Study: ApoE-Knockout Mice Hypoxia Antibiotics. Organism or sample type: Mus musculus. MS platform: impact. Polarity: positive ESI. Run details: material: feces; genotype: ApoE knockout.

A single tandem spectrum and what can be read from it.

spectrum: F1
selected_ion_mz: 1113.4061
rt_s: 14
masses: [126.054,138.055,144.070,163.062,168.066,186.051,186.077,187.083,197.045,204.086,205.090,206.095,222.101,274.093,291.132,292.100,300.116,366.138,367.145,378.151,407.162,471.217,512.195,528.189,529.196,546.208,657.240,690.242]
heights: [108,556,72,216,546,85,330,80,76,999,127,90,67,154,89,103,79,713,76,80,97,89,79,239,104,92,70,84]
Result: By mass alone: 168.066 C8H10NO3+. No formula scored well. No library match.
